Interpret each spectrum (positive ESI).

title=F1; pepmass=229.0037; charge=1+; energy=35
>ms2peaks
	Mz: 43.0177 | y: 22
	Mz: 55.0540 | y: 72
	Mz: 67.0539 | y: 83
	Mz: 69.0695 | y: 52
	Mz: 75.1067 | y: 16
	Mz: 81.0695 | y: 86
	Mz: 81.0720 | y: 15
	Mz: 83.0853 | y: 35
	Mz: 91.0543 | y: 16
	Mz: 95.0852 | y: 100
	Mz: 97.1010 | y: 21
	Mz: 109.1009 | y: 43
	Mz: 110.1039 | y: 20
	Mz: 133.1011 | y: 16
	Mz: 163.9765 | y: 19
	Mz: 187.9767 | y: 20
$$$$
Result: No annotation. Eluted at 13.9 min.

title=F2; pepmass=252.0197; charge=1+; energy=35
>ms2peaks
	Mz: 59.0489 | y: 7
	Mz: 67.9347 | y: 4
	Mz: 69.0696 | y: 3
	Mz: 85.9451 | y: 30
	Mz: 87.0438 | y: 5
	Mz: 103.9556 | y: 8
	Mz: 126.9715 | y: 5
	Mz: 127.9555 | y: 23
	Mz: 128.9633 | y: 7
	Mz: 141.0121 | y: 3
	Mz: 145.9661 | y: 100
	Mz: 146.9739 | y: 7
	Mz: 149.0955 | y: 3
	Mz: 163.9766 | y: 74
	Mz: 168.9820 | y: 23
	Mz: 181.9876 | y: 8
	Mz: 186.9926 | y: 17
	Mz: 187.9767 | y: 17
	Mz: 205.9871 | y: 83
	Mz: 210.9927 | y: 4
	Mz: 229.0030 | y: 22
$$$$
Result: Reads as inorganic or metal-containing ion. Eluted at 14.0 min.

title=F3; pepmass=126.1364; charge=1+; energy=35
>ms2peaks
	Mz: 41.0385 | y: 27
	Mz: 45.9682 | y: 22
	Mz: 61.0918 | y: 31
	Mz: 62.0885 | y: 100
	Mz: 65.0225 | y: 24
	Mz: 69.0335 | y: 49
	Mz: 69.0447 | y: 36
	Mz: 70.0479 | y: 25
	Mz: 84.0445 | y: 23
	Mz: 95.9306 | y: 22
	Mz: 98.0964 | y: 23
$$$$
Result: No confident match or formula. Eluted at 13.9 min.

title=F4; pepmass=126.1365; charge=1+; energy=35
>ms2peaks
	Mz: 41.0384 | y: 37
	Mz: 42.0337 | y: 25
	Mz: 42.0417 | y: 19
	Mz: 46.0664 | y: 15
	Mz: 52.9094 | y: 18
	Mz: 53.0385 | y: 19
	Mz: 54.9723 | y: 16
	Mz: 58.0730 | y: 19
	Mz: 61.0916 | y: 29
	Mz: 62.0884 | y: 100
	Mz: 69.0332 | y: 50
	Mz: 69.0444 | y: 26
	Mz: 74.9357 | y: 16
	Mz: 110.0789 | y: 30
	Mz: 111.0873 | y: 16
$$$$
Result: Mass differences fit C5H8 to 58.0730. Eluted at 14.0 min.

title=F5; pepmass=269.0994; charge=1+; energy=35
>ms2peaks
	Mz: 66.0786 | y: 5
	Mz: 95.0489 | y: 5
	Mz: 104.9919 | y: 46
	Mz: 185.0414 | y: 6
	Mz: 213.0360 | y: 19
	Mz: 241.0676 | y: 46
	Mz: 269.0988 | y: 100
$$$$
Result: The ion is C17H17OS+. Eluted at 14.0 min.
Annotated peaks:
95.0489: C6H7O+
185.0414: C12H9S+
213.0360: C13H9OS+
241.0676: C15H13OS+
269.0988: C17H17OS+ precursor

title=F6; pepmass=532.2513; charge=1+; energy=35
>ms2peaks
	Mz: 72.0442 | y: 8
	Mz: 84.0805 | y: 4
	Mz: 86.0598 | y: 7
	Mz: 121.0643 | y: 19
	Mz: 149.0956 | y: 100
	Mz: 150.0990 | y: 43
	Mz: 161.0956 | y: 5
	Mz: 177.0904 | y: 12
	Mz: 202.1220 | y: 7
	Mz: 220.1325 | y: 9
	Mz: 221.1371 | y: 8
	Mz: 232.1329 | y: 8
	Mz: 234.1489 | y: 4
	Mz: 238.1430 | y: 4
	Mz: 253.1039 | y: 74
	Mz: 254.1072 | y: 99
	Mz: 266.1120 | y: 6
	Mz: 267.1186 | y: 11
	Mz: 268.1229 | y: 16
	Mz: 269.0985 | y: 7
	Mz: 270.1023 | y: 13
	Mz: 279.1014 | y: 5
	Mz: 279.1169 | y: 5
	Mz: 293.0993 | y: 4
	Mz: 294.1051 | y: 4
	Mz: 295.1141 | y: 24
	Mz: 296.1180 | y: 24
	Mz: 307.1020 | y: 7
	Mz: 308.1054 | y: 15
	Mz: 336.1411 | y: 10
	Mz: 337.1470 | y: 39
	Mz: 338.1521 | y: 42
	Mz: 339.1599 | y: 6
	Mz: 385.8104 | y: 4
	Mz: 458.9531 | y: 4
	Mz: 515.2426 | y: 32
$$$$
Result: By mass alone: 149.0956 C10H13O+, 121.0643 C8H9O+, 86.0598 C4H8NO+, 72.0442 C3H6NO+. Eluted at 14.0 min.

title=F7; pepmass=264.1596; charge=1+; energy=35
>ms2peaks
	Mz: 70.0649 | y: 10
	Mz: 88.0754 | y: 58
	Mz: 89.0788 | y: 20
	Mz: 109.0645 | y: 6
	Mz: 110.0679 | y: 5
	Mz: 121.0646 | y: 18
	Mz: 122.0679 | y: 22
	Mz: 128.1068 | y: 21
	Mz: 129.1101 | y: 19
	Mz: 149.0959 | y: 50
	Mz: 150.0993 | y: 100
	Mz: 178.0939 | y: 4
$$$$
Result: Ion C15H22NO3+, likely [M+H]+ of C15H21NO3; structure open. Some main peaks are unassigned, so the spectrum may be mixed. Eluted at 14.0 min.

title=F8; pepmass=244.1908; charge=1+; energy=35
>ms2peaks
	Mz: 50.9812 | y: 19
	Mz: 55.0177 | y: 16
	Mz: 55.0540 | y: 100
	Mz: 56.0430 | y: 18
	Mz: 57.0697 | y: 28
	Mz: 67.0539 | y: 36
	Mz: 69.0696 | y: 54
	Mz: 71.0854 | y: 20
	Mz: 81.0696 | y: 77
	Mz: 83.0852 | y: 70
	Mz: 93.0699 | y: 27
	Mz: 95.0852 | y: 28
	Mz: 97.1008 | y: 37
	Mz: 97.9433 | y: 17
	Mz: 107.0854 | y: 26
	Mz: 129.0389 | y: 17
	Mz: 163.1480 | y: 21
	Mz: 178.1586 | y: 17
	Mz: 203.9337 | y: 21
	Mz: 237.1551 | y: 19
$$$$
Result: Ion C13H26NO3+, likely [M+H]+ of C13H25NO3; structure open. Eluted at 13.9 min.
Annotated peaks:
55.0177: C3H3O+
55.0540: C4H7+
57.0697: C4H9+
67.0539: C5H7+
69.0696: C5H9+
71.0854: C5H11+
81.0696: C6H9+
83.0852: C6H11+
93.0699: C7H9+
95.0852: C7H11+
97.1008: C7H13+
107.0854: C8H11+
163.1480: C12H19+
178.1586: C12H20N+

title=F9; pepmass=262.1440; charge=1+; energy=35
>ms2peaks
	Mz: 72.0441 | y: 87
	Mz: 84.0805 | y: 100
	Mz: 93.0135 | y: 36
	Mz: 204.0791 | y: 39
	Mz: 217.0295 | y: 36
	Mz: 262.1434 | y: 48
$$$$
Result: Tentative composition C15H20NO3+. A better scan would help confirm this. Eluted at 14.0 min.
Annotated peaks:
72.0441: C3H6NO+
84.0805: C5H10N+
262.1434: C15H20NO3+ precursor

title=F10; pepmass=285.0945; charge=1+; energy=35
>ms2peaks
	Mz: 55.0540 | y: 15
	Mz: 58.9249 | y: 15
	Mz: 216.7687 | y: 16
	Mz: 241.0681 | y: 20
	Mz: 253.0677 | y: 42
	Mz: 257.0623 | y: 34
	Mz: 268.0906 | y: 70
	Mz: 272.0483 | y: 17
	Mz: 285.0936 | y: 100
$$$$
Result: Tentative formulas, best first: C17H17O2S+ (60% of fragment height); C11H18NaO7+ (71% of fragment height). Top candidate: [M+H]+ of C17H16O2S. Assuming C17H17O2S+: fragment formulas: 257.0623 C15H13O2S+, 253.0677 C16H13OS+, 241.0681 C15H13OS+, 55.0540 C4H7+. Mass differences fit C2H4 to 257.0623, CH4O to 253.0677. Eluted at 14.0 min.

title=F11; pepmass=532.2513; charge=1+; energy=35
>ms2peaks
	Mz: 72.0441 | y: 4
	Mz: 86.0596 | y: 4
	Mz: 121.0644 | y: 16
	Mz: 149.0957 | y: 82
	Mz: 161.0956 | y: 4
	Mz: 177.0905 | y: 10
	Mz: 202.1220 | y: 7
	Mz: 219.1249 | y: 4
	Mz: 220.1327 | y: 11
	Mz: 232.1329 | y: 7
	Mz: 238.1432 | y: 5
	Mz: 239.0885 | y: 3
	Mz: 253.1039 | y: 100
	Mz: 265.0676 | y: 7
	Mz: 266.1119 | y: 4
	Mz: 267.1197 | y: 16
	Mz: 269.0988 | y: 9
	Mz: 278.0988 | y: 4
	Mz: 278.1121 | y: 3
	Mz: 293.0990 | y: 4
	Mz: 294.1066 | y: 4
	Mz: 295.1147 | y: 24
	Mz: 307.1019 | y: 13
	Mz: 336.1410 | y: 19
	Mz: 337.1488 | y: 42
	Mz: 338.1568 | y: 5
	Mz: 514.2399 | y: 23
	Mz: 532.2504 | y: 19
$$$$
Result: Tentative formulas, best first: C26H39NNaO9+ (100% of fragment height). Top candidate: [M+Na]+ of C26H39NO9. Assuming C26H39NNaO9+: fragment formulas: 514.2399 C26H37NNaO8+, 338.1568 C15H25NNaO6+, 337.1488 C14H25O9+, 336.1410 C15H23NNaO6+, 307.1019 C12H19O9+, 295.1147 C13H20NaO6+, 269.0988 C11H18NaO6+, 267.1197 C12H20NaO5+, 265.0676 C11H14NaO6+, 253.1039 C11H18NaO5+, 238.1432 C13H20NO3+, 232.1329 C14H18NO2+, 220.1327 C13H18NO2+, 202.1220 C13H16NO+, 177.0905 C11H13O2+, 149.0957 C10H13O+, 121.0644 C8H9O+, 86.0596 C4H8NO+. Mass differences fit H2O to 514.2399. Eluted at 14.0 min.

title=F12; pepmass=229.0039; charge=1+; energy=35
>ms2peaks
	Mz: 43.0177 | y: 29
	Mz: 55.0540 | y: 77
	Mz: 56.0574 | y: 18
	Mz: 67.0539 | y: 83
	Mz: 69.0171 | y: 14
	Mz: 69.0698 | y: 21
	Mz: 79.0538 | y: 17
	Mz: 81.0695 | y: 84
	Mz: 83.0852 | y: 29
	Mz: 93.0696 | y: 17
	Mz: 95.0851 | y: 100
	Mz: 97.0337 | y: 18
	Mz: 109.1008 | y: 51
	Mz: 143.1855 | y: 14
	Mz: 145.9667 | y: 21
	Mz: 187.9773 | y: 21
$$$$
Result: No confident match or formula. Eluted at 14.0 min.

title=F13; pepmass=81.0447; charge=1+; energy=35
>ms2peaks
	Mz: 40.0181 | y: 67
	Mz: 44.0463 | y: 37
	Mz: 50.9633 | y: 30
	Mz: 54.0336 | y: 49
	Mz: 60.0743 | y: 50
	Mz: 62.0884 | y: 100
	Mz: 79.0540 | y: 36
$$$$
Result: Tentative composition C4H5N2+. Some main peaks are unassigned, so the spectrum may be mixed. Eluted at 14.0 min.

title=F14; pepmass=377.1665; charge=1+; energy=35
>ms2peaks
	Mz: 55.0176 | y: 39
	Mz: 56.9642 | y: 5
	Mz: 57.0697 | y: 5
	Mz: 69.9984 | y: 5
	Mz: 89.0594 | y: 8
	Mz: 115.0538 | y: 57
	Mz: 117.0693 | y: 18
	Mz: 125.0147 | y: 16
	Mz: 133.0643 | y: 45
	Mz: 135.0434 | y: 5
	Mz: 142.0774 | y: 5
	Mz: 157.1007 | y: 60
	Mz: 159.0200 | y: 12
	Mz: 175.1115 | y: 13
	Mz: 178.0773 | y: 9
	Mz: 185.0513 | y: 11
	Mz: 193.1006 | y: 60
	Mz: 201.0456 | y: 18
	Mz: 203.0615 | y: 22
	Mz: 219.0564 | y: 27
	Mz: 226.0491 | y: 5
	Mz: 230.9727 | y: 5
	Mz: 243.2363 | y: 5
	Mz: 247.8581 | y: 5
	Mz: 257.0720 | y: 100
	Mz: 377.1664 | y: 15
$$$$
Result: Tentative composition C24H26O2P+. Eluted at 14.0 min.

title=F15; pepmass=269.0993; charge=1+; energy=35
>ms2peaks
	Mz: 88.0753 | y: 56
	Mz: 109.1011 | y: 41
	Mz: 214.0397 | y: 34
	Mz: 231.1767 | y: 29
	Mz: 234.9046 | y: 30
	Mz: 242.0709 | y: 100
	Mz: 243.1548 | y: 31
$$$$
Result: The ion is C17H17OS+. A better scan would help confirm this. Some main peaks are unassigned, so the spectrum may be mixed. Eluted at 13.9 min.

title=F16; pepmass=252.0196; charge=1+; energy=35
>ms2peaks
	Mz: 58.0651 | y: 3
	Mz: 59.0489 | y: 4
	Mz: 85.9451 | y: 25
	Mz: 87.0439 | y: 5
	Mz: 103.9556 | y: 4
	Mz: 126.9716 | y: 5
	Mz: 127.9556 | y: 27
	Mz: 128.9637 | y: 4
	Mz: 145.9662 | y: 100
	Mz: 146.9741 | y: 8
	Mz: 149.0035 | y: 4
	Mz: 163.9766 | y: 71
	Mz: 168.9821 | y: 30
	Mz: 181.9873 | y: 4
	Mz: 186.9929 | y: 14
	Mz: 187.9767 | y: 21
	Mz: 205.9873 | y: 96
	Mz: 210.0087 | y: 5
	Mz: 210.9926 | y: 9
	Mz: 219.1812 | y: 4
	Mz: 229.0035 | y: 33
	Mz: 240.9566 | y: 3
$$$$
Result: Reads as inorganic or metal-containing ion. Eluted at 13.9 min.

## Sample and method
Organism: Homo sapiens
Mass spectrometer: Thermo Orbitrap Fusion Lumos Tribrid
Study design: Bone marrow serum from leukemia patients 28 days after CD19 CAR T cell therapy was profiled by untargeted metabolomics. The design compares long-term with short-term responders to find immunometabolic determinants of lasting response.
Method: HILIC positive
Material: bone marrow serum
Clinical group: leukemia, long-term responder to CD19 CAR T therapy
Treatment: CD19 CAR T cell therapy
Time: day 28 after CAR T infusion
Project: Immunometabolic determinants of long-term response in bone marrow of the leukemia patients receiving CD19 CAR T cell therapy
